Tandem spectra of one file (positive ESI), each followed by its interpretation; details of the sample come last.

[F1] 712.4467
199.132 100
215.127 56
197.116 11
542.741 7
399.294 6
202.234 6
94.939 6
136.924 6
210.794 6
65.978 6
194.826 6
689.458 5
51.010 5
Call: Tentative formulas, best first: C34H66NO14+ (score 0.42, explains 51%). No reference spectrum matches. Retention 8.4 min.

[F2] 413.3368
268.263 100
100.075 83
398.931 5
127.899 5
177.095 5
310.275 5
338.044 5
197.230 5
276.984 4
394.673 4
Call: Tentative formulas, best first: C23H45N2O4+ (score 0.49, explains 52%). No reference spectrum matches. Retention 9.2 min.

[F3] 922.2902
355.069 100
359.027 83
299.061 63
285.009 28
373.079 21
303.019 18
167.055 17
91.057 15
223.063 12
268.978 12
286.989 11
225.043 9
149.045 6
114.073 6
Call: Likely siloxane background ion. Confidence 0.95. Retention 12.2 min.

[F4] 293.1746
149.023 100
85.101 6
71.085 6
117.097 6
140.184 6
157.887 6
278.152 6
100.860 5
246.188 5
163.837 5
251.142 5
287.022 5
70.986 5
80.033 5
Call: Ion formula probably C17H25O4+. This scan alone may not settle the call. Confidence 0.89. Retention 9.5 min.
Assigned peaks: 149.023 = C8H5O3+; 85.101 = C6H13+; 71.085 = C5H11+
Candidates for C17H24O4 [M+H]+, with the chance of each: monoisononyl phthalate, CC(C)CCCCCCOC(=O)c1ccccc1C(=O)O 22%; 2-(3-methyloctan-4-yloxycarbonyl)benzoic acid, CCCCC(OC(=O)c1ccccc1C(=O)O)C(C)CC 6%; 2-(6-methyloctoxycarbonyl)benzoic acid, CCC(C)CCCCCOC(=O)c1ccccc1C(=O)O 5%; 2-nonoxycarbonylbenzoic acid, CCCCCCCCCOC(=O)c1ccccc1C(=O)O 5%; 2-(4-methyloctoxycarbonyl)benzoic acid, CCCCC(C)CCCOC(=O)c1ccccc1C(=O)O 3%; something else 59%

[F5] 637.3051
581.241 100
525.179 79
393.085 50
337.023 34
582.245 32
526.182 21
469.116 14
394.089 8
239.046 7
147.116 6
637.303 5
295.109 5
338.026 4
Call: Ion formula probably C33H51O8P2+. Confidence 0.58. Retention 10.6 min.
Assigned peaks: 637.303 = precursor; 581.241 = C29H43O8P2+ (C4H8 lost); 525.179 = C25H35O8P2+; 469.116 = C21H27O8P2+; 393.085 = C15H23O8P2+; 337.023 = C11H15O8P2+; 295.109 = C15H20O4P+; 239.046 = C11H12O4P+; 147.116 = C11H15+
Candidates for C33H50O8P2 [M+H]+, with the chance of each: CC(C)(C)c1ccc(OP2(=O)OCC3(CO2)COP(=O)(Oc2ccc(C(C)(C)C)cc2C(C)(C)C)OC3)c(C(C)(C)C)c1 47%; something else 53%

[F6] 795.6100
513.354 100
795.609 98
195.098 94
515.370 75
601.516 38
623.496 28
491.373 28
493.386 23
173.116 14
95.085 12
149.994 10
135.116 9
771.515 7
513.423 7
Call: Ion formula probably C48H84NaO7+. Retention 11.2 min.
Assigned peaks: 795.609 = precursor; 623.496 = C39H68NaO4+; 195.098 = C9H16NaO3+; 173.116 = C9H17O3+; 135.116 = C10H15+; 95.085 = C7H11+

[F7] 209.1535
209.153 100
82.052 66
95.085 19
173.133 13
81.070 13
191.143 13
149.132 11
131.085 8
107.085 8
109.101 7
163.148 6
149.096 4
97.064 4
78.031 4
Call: Composition C13H21O2+; not identified further. Confidence 1.00. Retention 10.9 min.
Assigned peaks: 209.153 = precursor; 191.143 = C13H19O+ (H2O lost); 173.133 = C13H17+ (2 H2O lost); 163.148 = C12H19+ (CH2O2 lost); 149.132 = C11H17+ (C2H4O2 lost); 149.096 = C10H13O+ (C3H8O lost); 131.085 = C10H11+ (C3H10O2 lost); 109.101 = C8H13+; 107.085 = C8H11+; 97.064 = C6H9O+; 95.085 = C7H11+; 81.070 = C6H9+

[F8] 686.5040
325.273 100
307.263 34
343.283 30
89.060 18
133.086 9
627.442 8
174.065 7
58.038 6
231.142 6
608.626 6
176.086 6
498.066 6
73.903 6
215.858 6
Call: No formula scored well. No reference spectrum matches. Retention 9.0 min.

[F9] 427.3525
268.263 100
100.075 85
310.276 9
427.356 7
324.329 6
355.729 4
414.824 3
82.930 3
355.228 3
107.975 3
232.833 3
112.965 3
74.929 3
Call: Ion formula probably C24H47N2O4+. This scan alone may not settle the call. Confidence 0.79. Retention 9.1 min.
Assigned peaks: 427.356 = precursor; 268.263 = C17H34NO+; 100.075 = C5H10NO+

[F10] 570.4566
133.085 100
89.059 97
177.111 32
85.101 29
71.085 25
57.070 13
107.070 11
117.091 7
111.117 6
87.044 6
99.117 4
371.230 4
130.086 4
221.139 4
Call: Tentatively CCCCCCCCCCCCCOCCOCCOCCOCCOCCOCCOCCOCCO or a related isomer (C29H60O9, [M+NH4]+). Likely class: Organooxygen compounds. Confidence 0.53. Retention 10.1 min.
Assigned peaks: 177.111 = C8H17O4+; 133.085 = C6H13O3+; 117.091 = C6H13O2+; 111.117 = C8H15+; 107.070 = C4H11O3+; 99.117 = C7H15+; 89.059 = C4H9O2+; 87.044 = C4H7O2+; 85.101 = C6H13+; 71.085 = C5H11+; 57.070 = C4H9+
Candidates for C29H60O9 [M+NH4]+, with the chance of each: CCCCCCCCCCCCCOCCOCCOCCOCCOCCOCCOCCOCCO 53%; CC(C)CCCCCCCCCCOCCOCCOCCOCCOCCOCCOCCOCCO 5%; CCCCCCCCCCCC(C)OCCOCCOCCOCCOCCOCCOCCOCCO 4%; something else 38%

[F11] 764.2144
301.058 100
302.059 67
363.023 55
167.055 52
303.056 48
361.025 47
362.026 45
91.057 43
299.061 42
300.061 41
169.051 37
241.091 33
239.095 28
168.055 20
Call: No formula scored well. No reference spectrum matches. Retention 12.8 min.

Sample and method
Mass spectrometer: Q Exactive
Sample: run type: blank
Project: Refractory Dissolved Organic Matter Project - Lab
